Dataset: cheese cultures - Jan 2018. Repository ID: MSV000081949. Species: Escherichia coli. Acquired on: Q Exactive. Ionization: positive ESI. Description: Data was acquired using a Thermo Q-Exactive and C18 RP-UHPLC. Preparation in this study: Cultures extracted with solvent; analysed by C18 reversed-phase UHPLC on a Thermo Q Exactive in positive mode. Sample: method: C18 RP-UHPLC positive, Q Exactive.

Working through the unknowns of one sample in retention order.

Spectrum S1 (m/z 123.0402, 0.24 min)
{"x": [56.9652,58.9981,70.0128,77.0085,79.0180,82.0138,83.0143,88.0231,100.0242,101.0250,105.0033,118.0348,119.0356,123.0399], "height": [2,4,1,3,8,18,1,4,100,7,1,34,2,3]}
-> Reads as magnesium adduct ion (MgC4H7N2O+). Estimated probability 0.89.

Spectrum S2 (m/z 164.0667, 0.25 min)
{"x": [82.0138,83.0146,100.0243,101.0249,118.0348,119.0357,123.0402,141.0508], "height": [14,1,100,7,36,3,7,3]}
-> Reads as magnesium adduct ion (MgC6H10N3O+). Estimated probability 0.56.

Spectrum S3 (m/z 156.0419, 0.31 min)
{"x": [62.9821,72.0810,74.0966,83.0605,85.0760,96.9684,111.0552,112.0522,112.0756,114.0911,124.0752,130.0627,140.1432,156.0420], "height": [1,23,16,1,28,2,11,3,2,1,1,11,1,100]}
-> Mass differences fit CO2 to 112.0522. Fragments with one fitting formula: 72.0810 C4H10N+. No formula scored well. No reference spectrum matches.

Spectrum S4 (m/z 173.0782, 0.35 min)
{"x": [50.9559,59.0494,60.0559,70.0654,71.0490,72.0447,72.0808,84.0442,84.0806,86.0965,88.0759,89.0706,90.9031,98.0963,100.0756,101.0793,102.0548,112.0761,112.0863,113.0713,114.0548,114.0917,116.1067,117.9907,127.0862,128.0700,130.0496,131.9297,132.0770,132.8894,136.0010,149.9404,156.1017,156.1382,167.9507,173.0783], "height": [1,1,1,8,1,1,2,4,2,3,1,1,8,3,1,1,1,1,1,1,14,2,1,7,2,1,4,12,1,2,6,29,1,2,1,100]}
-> Fragments with one fitting formula: 130.0496 C5H8NO3+, 114.0548 C5H8NO2+, 70.0654 C4H8N+. Possible markers: 70.0654 (proline immonium). No formula scored well. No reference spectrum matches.

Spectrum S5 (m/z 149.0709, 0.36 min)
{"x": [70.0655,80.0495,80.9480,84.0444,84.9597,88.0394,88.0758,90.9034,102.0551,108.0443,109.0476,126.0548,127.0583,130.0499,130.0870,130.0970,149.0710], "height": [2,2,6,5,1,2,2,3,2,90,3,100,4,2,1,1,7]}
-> The ion is C8H9N2O+. Some main peaks are unassigned, so the spectrum may be mixed.

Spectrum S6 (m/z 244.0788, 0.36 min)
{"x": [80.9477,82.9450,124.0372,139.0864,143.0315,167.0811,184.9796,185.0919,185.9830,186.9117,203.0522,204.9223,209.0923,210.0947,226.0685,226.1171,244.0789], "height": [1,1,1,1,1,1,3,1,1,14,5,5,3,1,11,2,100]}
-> Ion C8H15NNaO6+, likely [M+Na]+ of C8H15NO6; structure open.

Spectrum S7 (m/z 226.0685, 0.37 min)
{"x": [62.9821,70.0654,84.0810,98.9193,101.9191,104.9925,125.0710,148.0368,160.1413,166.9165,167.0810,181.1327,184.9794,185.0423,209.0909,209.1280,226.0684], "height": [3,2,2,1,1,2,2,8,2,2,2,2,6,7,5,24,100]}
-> The ion is C8H13NNaO5+. This ion alone may not settle the call.

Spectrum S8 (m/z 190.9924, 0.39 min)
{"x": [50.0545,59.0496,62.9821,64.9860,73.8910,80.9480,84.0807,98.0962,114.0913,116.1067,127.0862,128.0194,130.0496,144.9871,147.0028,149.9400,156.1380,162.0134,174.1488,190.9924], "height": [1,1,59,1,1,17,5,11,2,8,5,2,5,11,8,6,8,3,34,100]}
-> Mass differences fit CO2 to 147.0028, CH2O2 to 144.9871. No formula scored well. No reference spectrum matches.

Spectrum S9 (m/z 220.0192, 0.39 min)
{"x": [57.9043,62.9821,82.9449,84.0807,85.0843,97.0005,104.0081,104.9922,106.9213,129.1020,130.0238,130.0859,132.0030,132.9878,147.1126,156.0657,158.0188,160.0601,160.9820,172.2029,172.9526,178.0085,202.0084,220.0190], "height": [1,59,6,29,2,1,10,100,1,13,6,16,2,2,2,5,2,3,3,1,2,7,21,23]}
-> Mass differences fit H2O to 202.0084. No formula scored well. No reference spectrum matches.

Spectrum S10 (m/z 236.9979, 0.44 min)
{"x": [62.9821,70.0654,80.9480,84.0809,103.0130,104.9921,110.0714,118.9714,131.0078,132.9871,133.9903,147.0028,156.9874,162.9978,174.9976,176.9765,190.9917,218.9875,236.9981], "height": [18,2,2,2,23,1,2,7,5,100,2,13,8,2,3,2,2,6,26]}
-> Formula candidates: C7H10O5PS+ (score 0.11, explains 65%). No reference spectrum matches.

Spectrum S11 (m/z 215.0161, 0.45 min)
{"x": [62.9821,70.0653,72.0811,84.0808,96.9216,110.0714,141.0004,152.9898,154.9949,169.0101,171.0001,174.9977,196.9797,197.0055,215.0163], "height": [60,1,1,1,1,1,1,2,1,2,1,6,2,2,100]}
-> Ion formula probably C6H8NaO7+. The call may need more than this one scan.

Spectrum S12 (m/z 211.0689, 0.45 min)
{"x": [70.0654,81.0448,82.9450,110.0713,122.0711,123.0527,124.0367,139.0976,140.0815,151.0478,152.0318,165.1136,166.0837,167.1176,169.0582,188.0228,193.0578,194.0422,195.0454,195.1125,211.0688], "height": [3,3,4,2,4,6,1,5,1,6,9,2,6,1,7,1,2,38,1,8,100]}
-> Likely Aceglutamide, CC(=O)NC(CCC(N)=O)C(=O)O (C7H12N2O4, [M+Na]+). Class: Carboxylic acids and derivatives. Estimated probability 0.86.
Peak formulas, by exact mass: m/z 70.0654 C4H8N+ (C3H4NNaO4 lost); m/z 81.0448 C4H5N2+ (C3H7NaO4 lost); m/z 123.0527 C4H8N2NaO+ (C3H4O3 lost); m/z 151.0478 C5H8N2NaO2+ (C2H4O2 lost); m/z 152.0318 C5H7NNaO3+ (C2H5NO lost); m/z 169.0582 C5H10N2NaO3+ (C2H2O lost); m/z 193.0578 C7H10N2NaO3+ (H2O lost); m/z 194.0422 C7H9NNaO4+ (NH3 lost); m/z 211.0688 precursor
Possible structures for C7H12N2O4 [M+Na]+ (probability): Aceglutamide, CC(=O)NC(CCC(N)=O)C(=O)O (0.86); not listed (0.14)

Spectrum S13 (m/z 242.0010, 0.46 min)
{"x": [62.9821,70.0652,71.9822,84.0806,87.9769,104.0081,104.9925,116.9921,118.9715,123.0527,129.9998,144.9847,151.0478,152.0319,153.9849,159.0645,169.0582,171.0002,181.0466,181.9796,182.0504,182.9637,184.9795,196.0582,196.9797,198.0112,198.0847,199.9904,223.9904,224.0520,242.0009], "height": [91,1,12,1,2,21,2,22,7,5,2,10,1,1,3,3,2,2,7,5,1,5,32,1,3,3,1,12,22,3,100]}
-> Mass differences fit H2O to 223.9904, C2H2O to 199.9904. No formula scored well. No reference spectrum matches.

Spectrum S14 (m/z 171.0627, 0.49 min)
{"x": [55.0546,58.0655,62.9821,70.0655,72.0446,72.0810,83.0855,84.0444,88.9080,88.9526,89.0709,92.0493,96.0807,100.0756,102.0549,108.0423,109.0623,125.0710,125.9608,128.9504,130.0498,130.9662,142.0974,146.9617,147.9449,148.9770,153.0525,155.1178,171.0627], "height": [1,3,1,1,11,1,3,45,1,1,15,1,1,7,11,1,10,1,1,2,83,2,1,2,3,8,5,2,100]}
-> Ion formula probably C6H12NaO4+. The call may need more than this one scan. Some main peaks are unassigned, so the spectrum may be mixed.

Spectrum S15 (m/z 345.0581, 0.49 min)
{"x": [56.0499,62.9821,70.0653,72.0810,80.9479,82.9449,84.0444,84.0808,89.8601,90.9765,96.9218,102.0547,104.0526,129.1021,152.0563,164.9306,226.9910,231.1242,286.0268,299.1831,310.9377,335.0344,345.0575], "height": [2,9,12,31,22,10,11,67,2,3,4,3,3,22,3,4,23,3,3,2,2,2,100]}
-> Fragments with one fitting formula: 129.1021 C6H13N2O+, 84.0808 C5H10N+, 84.0444 C4H6NO+, 72.0810 C4H10N+, 70.0653 C4H8N+. Possible markers: 84.0808 (lysine or pipecolate immonium), 84.0444 (glutamate or glutamine fragment), 70.0653 (proline immonium). No formula scored well. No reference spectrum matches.

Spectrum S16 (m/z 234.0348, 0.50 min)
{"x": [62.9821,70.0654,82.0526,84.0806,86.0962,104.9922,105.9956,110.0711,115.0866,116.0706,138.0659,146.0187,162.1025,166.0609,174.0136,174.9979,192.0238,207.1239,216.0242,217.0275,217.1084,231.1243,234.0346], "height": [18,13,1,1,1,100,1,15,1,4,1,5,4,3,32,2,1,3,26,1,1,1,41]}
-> Mass differences fit H2O to 216.0242, C2H4O2 to 174.0136, C5H7NO3 to 104.9922. Formula candidates: C8H13NO3PS+ (score 0.17, explains 66%). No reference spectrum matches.
